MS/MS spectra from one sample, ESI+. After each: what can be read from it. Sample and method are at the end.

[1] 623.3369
++++, >60%: m/z 229.154
++, 5-25%: m/z 116.069 [C5H10NO2+] / 167.081 [C8H11N2O2+] / 183.150 / 212.103 / 230.158 / 244.128 / 245.115 [C15H17O3+] / 281.149 / 309.145 / 395.191 [C18H27N4O6+] / 440.251 / 606.315
+, <5%: m/z 215.139 / 230.113 / 243.132
Result: Ion C29H47N6O9+, likely [M+H]+ of C29H46N6O9; structure open. (p = 0.78). Eluted at 6.1 min.

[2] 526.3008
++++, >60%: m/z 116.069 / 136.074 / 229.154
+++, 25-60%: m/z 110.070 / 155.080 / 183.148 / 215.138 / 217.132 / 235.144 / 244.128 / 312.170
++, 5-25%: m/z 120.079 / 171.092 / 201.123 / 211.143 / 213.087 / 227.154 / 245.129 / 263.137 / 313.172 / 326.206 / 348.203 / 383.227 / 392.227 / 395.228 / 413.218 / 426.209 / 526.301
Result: By mass alone: 116.069 C5H10NO2+. Eluted at 6.1 min.

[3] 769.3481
++++, >60%: m/z 769.353 [precursor]
+++, 25-60%: m/z 229.154 / 244.129 / 360.191
++, 5-25%: m/z 116.069 [C5H10NO2+] / 120.080 [C8H10N+] / 147.076 / 169.131 / 183.148 [C10H19N2O+] / 211.145 / 212.103 / 213.123 / 213.159 / 215.140 / 217.133 [C13H17N2O+] / 230.115 / 245.129 / 247.113 / 263.138 / 284.124 / 326.209 / 337.223 / 361.193 / 365.218 / 572.347 / 573.343 / 626.296 / 672.297
Result: Ion C39H50N6NaO9+, likely [M+Na]+ of C39H50N6O9; structure open. Class: Polypeptides. Another ion of the same compound would help confirm this. (p = 0.88). Eluted at 6.2 min.

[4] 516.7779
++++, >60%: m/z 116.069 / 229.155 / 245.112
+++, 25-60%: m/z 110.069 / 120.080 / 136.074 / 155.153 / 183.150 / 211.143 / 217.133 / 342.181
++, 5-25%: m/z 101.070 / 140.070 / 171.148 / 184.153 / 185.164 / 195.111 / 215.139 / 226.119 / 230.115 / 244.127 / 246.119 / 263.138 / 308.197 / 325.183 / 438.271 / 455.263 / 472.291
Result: By mass alone: 155.153 C9H19N2+, 116.069 C5H10NO2+, 101.070 C4H9N2O+. Eluted at 6.3 min.

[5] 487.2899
++++, >60%: m/z 215.139
+++, 25-60%: m/z 132.079 [C9H10N+] / 188.143 [C13H18N+] / 245.165 [C15H21N2O+] / 273.159 [C16H21N2O2+] / 374.208 / 487.291 [precursor]
++, 5-25%: m/z 105.067 [C8H9+] / 116.068 [C5H10NO2+] / 120.080 [C8H10N+] / 169.134 [C9H17N2O+] / 189.147 / 216.142 / 226.118 / 229.134 / 229.155 / 246.169 / 257.126 [C15H17N2O2+] / 272.159 / 274.162 / 339.201 / 375.210
+, <5%: m/z 127.085 [C6H11N2O+]
Result: Ion C26H39N4O5+, likely [M+H]+ of C26H38N4O5; structure open. (p = 0.76). Eluted at 6.3 min.

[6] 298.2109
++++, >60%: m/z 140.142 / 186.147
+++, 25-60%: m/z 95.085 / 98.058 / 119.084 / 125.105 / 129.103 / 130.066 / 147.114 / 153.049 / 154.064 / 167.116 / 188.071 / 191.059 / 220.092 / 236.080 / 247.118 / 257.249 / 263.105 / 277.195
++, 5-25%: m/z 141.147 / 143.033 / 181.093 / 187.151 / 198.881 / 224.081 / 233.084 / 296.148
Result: By mass alone: 140.142 C9H18N+. Eluted at 6.4 min.

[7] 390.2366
++++, >60%: m/z 188.143 [C13H18N+] / 277.154
+++, 25-60%: m/z 132.079 [C9H10N+]
++, 5-25%: m/z 105.067 [C8H9+] / 120.079 [C8H10N+] / 189.145 / 231.148 [C14H19N2O+ loss of C7H13NO3] / 245.164 [C15H21N2O+ loss of C6H11NO3] / 273.160 [C16H21N2O2+ loss of C5H11NO2] / 278.157 / 390.239 [precursor]
+, <5%: m/z 118.084 [C5H12NO2+] / 172.115 / 229.154
Result: Ion formula probably C21H32N3O4+. (p = 0.78). Eluted at 6.4 min.

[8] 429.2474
++++, >60%: m/z 158.083 / 227.153 [C15H19N2+] / 298.176
+++, 25-60%: m/z 116.069 [C5H10NO2+] / 171.090 [C11H11N2+] / 229.156 / 316.166 / 429.249 [precursor]
++, 5-25%: m/z 110.070 [C5H8N3+] / 120.080 [C8H10N+] / 126.054 [C6H8NO2+] / 129.102 [C6H13N2O+] / 130.063 [C9H8N+] / 132.078 [C9H10N+] / 144.079 [C10H10N+] / 157.075 [C10H9N2+] / 172.091 / 188.074 / 197.126 [C10H17N2O2+] / 210.126 [C15H16N+] / 228.153 / 244.130 / 262.268 / 284.174 [C17H22N3O+ loss of C6H11NO3] / 299.176 / 305.160 / 312.172 / 317.168
Result: Ion C23H33N4O4+, likely [M+H]+ of C23H32N4O4; structure open. (p = 0.80). Eluted at 6.4 min.

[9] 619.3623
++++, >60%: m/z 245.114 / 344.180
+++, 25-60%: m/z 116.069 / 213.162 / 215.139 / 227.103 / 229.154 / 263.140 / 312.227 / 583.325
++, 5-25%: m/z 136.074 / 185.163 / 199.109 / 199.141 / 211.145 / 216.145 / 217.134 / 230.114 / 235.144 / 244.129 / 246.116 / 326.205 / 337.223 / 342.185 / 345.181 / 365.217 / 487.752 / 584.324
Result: Precursor loses H2O + NH3 to 584.324. By mass alone: 116.069 C5H10NO2+. Eluted at 6.5 min.

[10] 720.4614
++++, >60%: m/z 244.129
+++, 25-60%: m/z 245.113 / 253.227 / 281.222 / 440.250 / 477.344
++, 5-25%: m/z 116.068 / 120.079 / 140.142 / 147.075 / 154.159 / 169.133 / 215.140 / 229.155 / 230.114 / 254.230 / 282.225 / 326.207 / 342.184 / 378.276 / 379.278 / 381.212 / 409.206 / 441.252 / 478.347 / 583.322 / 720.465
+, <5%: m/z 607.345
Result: By mass alone: 154.159 C10H20N+, 140.142 C9H18N+, 116.068 C5H10NO2+. Eluted at 6.5 min.

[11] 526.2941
++++, >60%: m/z 245.113
++, 5-25%: m/z 101.069 / 116.069 [C5H10NO2+] / 197.165 [C11H21N2O+] / 225.160 / 229.155 / 246.117 / 340.212 / 342.181 / 406.260 [C17H36N5O6+ loss of C6H4N2O] / 406.760 / 455.266
+, <5%: m/z 98.095 [C6H12N+] / 404.244 [C17H34N5O6+ loss of C6H6N2O] / 456.266
Result: Ion formula probably C23H40N7O7+. The call may need more than this one scan. (p = 0.61). Eluted at 6.6 min.

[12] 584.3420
++++, >60%: m/z 360.191
+++, 25-60%: m/z 263.139
++, 5-25%: m/z 98.095 [C6H12N+] / 116.069 [C5H10NO2+] / 195.112 [C10H15N2O2+] / 197.165 [C11H21N2O+] / 211.144 / 225.160 / 229.154 / 361.195
+, <5%: m/z 136.074 [C8H10NO+] / 183.149 [C10H19N2O+] / 230.113 / 264.142 / 326.207 / 362.197
Result: Ion C31H46N5O6+, likely [M+H]+ of C31H45N5O6; structure open. A better scan would help confirm this. (p = 0.89). Eluted at 6.6 min.

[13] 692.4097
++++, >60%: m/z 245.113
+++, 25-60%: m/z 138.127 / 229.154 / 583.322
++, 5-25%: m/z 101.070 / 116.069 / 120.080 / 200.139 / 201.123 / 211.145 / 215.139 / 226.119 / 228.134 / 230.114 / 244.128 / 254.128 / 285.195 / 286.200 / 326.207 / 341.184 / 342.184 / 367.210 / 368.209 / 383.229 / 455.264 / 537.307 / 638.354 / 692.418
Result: By mass alone: 120.080 C8H10N+, 116.069 C5H10NO2+, 101.070 C4H9N2O+. Eluted at 6.7 min.

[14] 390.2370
++++, >60%: m/z 188.143 [C13H18N+] / 277.154
+++, 25-60%: m/z 120.079 [C8H10N+] / 132.080 [C9H10N+]
++, 5-25%: m/z 105.068 [C8H9+] / 130.064 [C9H8N+] / 189.147 / 231.149 [C14H19N2O+ loss of C7H13NO3] / 245.165 [C15H21N2O+ loss of C6H11NO3] / 273.159 [C16H21N2O2+ loss of C5H11NO2] / 278.158 / 390.238 [precursor]
+, <5%: m/z 131.072
Result: Ion formula probably C21H32N3O4+. (p = 0.78). Eluted at 6.7 min.

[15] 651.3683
++++, >60%: m/z 244.129
++, 5-25%: m/z 116.070 [C5H10NO2+] / 147.075 [C5H11N2O3+] / 215.139 / 229.154 / 245.130 / 309.180 / 326.206 / 360.192
+, <5%: m/z 120.079 [C8H10N+] / 183.148 [C10H19N2O+] / 227.102 / 310.183
Result: Ion C31H51N6O9+, likely [M+H]+ of C31H50N6O9; structure open. (p = 0.85). Eluted at 6.8 min.
Candidates for C31H50N6O9 [M+H]+, with the chance of each: 0.14 CCCCCC=CC(=O)NC(CO)C(=O)N1CCCC1C(=O)NC(C(=O)N1CCCC1C(=O)NC(CCC(N)=O)C(=O)O)C(C)C (in silico); 0.86 not listed

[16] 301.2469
++++, >60%: m/z 129.101 [C6H13N2O+ loss of C10H20O2] / 130.085 [C6H12NO2+ loss of C10H21NO] / 147.112 [C6H15N2O2+ loss of C10H18O]
+++, 25-60%: m/z 95.083 [C7H11+] / 301.249 [precursor]
++, 5-25%: m/z 103.052 [C8H7+ loss of C8H26N2O3] / 105.066 [C3H9N2O2+ loss of C13H24O] / 107.082 / 112.074 [C6H10NO+ loss of C10H23NO2] / 131.047 [C9H7O+ loss of C7H26N2O2] / 131.086 / 148.115 / 155.143 [C10H19O+ loss of C6H14N2O2]
+, <5%: m/z 102.100 / 103.074 [C5H11O2+ loss of C11H22N2O] / 110.070 / 111.093 / 119.049 [C8H7O+ loss of C8H26N2O2] / 141.101 [C7H13N2O+ loss of C9H20O2] / 143.983 / 145.964 / 151.074 [C9H11O2+ loss of C7H22N2O] / 185.068 / 210.220 [C14H28N+ loss of C2H5NO3] / 234.070 / 238.255
Result: Likely Lys-C10:0, CCCCCCCCCC(=O)NC(CCCCN)C(=O)O (C16H32N2O3, [M+H]+). Class: Carboxylic acids and derivatives. (p = 0.72). Eluted at 6.8 min.
Candidates for C16H32N2O3 [M+H]+, with the chance of each: 0.72 Lys-C10:0, CCCCCCCCCC(=O)NC(CCCCN)C(=O)O; 0.28 not listed

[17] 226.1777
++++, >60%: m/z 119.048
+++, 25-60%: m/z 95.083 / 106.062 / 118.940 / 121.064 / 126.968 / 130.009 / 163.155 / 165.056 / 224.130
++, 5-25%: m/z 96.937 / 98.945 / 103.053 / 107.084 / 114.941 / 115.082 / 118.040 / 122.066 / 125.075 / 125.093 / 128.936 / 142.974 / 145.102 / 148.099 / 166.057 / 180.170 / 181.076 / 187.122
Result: Ion formula probably C13H24NO2+. A better scan would help confirm this. Some main peaks are unassigned, so the spectrum may be mixed. Eluted at 6.8 min.

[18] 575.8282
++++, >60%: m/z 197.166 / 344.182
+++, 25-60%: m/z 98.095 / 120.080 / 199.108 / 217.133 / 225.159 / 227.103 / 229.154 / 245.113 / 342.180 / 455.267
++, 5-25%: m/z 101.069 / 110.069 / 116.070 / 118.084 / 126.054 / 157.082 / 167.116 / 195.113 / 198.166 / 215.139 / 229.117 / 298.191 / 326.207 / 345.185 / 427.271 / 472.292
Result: By mass alone: 118.084 C5H12NO2+, 116.070 C5H10NO2+, 101.069 C4H9N2O+, 98.095 C6H12N+. Eluted at 6.9 min.

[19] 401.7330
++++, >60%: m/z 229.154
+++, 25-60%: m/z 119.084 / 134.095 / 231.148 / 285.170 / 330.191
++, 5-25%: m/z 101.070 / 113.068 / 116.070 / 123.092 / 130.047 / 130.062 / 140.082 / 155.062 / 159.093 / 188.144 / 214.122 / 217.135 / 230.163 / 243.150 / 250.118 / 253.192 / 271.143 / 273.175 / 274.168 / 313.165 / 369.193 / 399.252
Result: By mass alone: 123.092 C7H11N2+, 116.070 C5H10NO2+, 101.070 C4H9N2O+. Eluted at 6.9 min.

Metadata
Listed for the study as a whole: Xenorhabdus, Photorhabdus
MS platform: impact
Study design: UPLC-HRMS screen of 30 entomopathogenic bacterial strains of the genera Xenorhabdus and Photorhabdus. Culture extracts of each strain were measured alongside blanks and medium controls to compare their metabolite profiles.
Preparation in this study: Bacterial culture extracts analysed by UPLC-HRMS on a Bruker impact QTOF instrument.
Study: Xenorhabdus Photorhabdus GoetheUni
